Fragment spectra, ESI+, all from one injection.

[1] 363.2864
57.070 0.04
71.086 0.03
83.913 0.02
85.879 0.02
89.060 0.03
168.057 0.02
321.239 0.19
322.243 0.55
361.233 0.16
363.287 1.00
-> The ion is C21H40NaO3+. This ion alone may not settle the call. It comes off at 5.9 min.

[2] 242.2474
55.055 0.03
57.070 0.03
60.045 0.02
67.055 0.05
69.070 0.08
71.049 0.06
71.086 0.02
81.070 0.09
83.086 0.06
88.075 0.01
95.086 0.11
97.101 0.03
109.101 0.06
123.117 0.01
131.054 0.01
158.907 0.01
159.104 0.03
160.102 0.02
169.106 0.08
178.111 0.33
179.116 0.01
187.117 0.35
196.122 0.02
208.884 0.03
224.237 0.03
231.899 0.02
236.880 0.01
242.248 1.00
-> The ion is C15H32NO+. It comes off at 6.0 min.

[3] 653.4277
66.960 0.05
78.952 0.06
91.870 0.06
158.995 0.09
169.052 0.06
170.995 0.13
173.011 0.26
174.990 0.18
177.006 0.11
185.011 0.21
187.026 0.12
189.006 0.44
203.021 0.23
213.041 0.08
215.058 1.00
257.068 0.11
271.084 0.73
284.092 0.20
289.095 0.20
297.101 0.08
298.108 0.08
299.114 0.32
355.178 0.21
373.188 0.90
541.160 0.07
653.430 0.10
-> Tentative formulas, best first: C35H62N2O7P+, score 0.48. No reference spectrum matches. It comes off at 6.0 min.

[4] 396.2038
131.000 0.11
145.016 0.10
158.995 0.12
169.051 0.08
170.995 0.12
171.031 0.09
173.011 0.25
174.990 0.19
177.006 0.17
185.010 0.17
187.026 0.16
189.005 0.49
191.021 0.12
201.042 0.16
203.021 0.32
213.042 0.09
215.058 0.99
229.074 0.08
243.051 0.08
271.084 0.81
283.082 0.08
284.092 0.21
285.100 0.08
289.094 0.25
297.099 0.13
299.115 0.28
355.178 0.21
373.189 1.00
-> Likely metal adduct ion. Estimated probability 0.60. It comes off at 6.0 min.

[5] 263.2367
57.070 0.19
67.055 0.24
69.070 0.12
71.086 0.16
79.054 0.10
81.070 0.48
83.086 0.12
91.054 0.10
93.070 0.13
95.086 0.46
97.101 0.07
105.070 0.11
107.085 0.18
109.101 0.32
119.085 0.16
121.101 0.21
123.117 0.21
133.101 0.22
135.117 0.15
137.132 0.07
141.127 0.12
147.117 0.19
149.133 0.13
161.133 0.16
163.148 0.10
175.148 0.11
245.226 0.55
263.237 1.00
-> The ion is C18H31O+. Class: Fatty Acyls. Estimated probability 1.00. It comes off at 6.0 min.
Peak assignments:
- m/z 263.237 precursor
- m/z 245.226 C18H29+ (loss of H2O)
- m/z 175.148 C13H19+ (loss of C5H12O)
- m/z 163.148 C12H19+
- m/z 161.133 C12H17+
- m/z 149.133 C11H17+
- m/z 147.117 C11H15+
- m/z 141.127 C9H17O+
- m/z 137.132 C10H17+
- m/z 135.117 C10H15+
- m/z 133.101 C10H13+
- m/z 123.117 C9H15+
- m/z 121.101 C9H13+
- m/z 119.085 C9H11+
- m/z 109.101 C8H13+
- m/z 107.085 C8H11+
- m/z 105.070 C8H9+
- m/z 97.101 C7H13+
- m/z 95.086 C7H11+
- m/z 93.070 C7H9+
- m/z 91.054 C7H7+
- m/z 83.086 C6H11+
- m/z 81.070 C6H9+
- m/z 79.054 C6H7+
- m/z 71.086 C5H11+
- m/z 69.070 C5H9+
- m/z 67.055 C5H7+
- m/z 57.070 C4H9+

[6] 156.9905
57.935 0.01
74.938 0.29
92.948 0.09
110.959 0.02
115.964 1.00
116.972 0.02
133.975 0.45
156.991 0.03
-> Likely inorganic or metal-containing ion. Estimated probability 0.80. It comes off at 6.0 min.

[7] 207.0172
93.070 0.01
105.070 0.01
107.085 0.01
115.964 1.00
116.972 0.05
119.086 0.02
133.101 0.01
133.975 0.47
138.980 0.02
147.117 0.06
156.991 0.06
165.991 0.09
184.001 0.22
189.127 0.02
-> Likely inorganic or metal-containing ion. Estimated probability 0.80. It comes off at 6.0 min.

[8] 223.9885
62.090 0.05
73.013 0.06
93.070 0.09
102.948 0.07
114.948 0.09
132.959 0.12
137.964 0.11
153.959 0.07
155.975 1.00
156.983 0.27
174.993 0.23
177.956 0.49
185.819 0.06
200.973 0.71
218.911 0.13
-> Likely inorganic or metal-containing ion. Estimated probability 0.80. It comes off at 6.1 min.

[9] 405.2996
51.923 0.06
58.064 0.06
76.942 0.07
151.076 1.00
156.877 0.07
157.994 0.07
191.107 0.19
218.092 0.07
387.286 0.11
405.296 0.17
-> Best ion formula, uncertain: C25H41O4+. This ion alone may not settle the call. Estimated probability 0.80. It comes off at 6.1 min.
Peak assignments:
- m/z 405.296 precursor
- m/z 191.107 C12H15O2+
- m/z 151.076 C9H11O2+

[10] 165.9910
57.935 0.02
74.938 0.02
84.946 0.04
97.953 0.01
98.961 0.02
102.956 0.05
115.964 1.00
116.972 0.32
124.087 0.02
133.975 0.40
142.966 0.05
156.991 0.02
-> Likely inorganic or metal-containing ion. Estimated probability 0.80. It comes off at 6.2 min.

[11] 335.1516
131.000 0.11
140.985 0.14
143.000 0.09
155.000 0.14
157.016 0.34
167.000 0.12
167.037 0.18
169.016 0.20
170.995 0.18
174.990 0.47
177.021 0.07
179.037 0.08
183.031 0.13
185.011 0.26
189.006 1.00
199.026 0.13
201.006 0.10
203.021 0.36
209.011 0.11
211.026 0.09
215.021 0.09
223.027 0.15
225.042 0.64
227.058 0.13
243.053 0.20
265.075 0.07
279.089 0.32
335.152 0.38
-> Likely nickel adduct ion: NiC16H27N3O+. Estimated probability 0.84. It comes off at 6.2 min.

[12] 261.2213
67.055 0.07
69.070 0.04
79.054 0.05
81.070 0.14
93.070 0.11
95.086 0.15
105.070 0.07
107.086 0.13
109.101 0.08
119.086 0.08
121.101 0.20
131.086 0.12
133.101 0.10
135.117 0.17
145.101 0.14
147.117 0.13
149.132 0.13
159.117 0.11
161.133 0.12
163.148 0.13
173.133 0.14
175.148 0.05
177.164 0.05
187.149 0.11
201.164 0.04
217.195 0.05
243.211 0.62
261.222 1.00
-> Tentatively the lipid FA 18:3 (C18H30O2, [M+H-H2O]+). Estimated probability 0.54. It comes off at 6.2 min.
Peak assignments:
- m/z 261.222 precursor
- m/z 243.211 C18H27+ (loss of H2O)
- m/z 217.195 C16H25+ (loss of C2H4O)
- m/z 201.164 C15H21+ (loss of C3H8O)
- m/z 187.149 C14H19+ (loss of C4H10O)
- m/z 177.164 C13H21+ (loss of C5H8O)
- m/z 175.148 C13H19+ (loss of C5H10O)
- m/z 173.133 C13H17+ (loss of C5H12O)
- m/z 163.148 C12H19+ (loss of C6H10O)
- m/z 161.133 C12H17+
- m/z 159.117 C12H15+
- m/z 149.132 C11H17+
- m/z 147.117 C11H15+
- m/z 145.101 C11H13+
- m/z 135.117 C10H15+
- m/z 133.101 C10H13+
- m/z 131.086 C10H11+
- m/z 121.101 C9H13+
- m/z 119.086 C9H11+
- m/z 109.101 C8H13+
- m/z 107.086 C8H11+
- m/z 105.070 C8H9+
- m/z 95.086 C7H11+
- m/z 93.070 C7H9+
- m/z 81.070 C6H9+
- m/z 79.054 C6H7+
- m/z 69.070 C5H9+
- m/z 67.055 C5H7+

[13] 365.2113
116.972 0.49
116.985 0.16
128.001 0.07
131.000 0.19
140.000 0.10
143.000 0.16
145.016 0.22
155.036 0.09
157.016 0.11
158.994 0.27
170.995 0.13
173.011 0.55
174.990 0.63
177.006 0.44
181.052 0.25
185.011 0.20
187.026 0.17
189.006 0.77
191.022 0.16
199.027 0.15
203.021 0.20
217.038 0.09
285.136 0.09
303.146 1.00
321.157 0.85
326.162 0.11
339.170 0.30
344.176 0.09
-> Best ion formula, uncertain: C24H29O3+. This scan alone may not settle the call. Some main peaks are unassigned, so the spectrum may be mixed. It comes off at 6.3 min.

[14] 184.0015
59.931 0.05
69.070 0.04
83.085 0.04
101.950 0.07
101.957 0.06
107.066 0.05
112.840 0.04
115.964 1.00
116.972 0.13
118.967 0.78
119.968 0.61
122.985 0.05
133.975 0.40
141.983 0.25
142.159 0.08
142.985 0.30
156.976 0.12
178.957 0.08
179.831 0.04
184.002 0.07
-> Likely inorganic or metal-containing ion. Estimated probability 0.80. It comes off at 6.4 min.

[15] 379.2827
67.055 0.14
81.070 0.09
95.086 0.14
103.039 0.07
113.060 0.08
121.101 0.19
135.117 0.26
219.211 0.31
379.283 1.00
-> Best ion formula, uncertain: C21H40NaO4+. This ion alone may not settle the call. Estimated probability 0.54. It comes off at 6.4 min.
Peak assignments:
- m/z 379.283 precursor
- m/z 219.211 C16H27+
- m/z 135.117 C10H15+
- m/z 121.101 C9H13+
- m/z 113.060 C6H9O2+
- m/z 103.039 C4H7O3+
- m/z 95.086 C7H11+
- m/z 81.070 C6H9+
- m/z 67.055 C5H7+

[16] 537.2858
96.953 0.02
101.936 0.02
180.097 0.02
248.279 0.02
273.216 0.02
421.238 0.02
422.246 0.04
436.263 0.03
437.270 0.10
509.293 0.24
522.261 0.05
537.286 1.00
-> Likely formula C33H36N4O3 ([M+H]+, ion C33H37N4O3+). Estimated probability 0.71. It comes off at 6.4 min.
Peak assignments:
- m/z 537.286 precursor
- m/z 522.261 C32H34N4O3+•
- m/z 509.293 C32H37N4O2+ (loss of CO)
- m/z 437.270 C29H33N4+
- m/z 436.263 C31H34NO+
- m/z 422.246 C28H30N4+•
- m/z 421.238 C28H29N4+
Structure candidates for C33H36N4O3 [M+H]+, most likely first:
- 13% C=Cc1c(C)c2[nH]c1=CC1=NC(=Cc3[nH]c4c(c3C)C(=O)OC(=O)C4C3N=C(C=2)C(C)C3CCC)C(CC)=C1C
- 10% C=Cc1c(C)c2cc3nc(c(C)c4nc(cc5[nH]c(cc1[nH]2)c(C)c5CC)C(C)=C4)C(CCC(=O)OC=O)C3C
- 4% C=Cc1c2[nH]c(c1C)C=C1NC(=C3CC(=O)OC(=O)c4c3[nH]c(c4C)C=c3[nH]c(c(C)c3CC)=C2)C(CC)C1C
- 73% not listed

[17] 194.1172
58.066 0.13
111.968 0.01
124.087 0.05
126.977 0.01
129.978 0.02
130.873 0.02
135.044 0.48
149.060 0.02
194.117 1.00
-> Tentatively (4-carboxyphenyl)methyl-trimethylazanium, C[N+](C)(C)Cc1ccc(C(=O)O)cc1 (C11H16NO2, [M]+). Estimated probability 0.57. It comes off at 6.4 min.
Peak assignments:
- m/z 194.117 precursor
- m/z 135.044 C8H7O2+ (loss of C3H9N)
- m/z 58.066 C3H8N+
Structure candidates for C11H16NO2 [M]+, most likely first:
- 57% (4-carboxyphenyl)methyl-trimethylazanium, C[N+](C)(C)Cc1ccc(C(=O)O)cc1
- 6% (3-carboxyphenyl)methyl-trimethylazanium, C[N+](C)(C)Cc1cccc(C(=O)O)c1
- 37% not listed

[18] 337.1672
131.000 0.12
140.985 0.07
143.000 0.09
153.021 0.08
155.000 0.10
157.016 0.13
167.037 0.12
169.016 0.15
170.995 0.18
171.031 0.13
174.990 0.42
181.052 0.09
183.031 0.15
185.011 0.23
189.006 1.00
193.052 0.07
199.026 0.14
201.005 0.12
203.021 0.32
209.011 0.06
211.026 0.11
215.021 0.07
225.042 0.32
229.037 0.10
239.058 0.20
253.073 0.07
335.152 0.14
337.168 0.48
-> Likely metal adduct ion. Estimated probability 0.88. It comes off at 6.5 min.

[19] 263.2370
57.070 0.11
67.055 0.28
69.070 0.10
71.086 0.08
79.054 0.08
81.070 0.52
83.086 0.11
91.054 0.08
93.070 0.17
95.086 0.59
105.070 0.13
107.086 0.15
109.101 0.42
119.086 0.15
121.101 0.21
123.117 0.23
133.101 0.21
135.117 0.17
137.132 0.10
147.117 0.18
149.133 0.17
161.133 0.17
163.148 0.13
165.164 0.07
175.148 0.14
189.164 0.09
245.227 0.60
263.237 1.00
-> The ion is C18H31O+. Estimated probability 1.00. It comes off at 6.5 min.
Peak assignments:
- m/z 263.237 precursor
- m/z 245.227 C18H29+ (loss of H2O)
- m/z 189.164 C14H21+ (loss of C4H10O)
- m/z 175.148 C13H19+ (loss of C5H12O)
- m/z 165.164 C12H21+ (loss of C6H10O)
- m/z 163.148 C12H19+
- m/z 161.133 C12H17+
- m/z 149.133 C11H17+
- m/z 147.117 C11H15+
- m/z 137.132 C10H17+
- m/z 135.117 C10H15+
- m/z 133.101 C10H13+
- m/z 123.117 C9H15+
- m/z 121.101 C9H13+
- m/z 119.086 C9H11+
- m/z 109.101 C8H13+
- m/z 107.086 C8H11+
- m/z 105.070 C8H9+
- m/z 95.086 C7H11+
- m/z 93.070 C7H9+
- m/z 91.054 C7H7+
- m/z 83.086 C6H11+
- m/z 81.070 C6H9+
- m/z 79.054 C6H7+
- m/z 71.086 C5H11+
- m/z 69.070 C5H9+
- m/z 67.055 C5H7+
- m/z 57.070 C4H9+

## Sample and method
Organism: Homo sapiens
Mass spectrometer: Q Exactive
Sample metadata: clinical group: rheumatoid arthritis; time: day 0 of diet; material: feces; treatment: Rox diet
Data set: Pilot Data - Human Rheumatoid arthritis
Tags: blood serum, blood plasma, fecal, human, metabolomics
MassIVE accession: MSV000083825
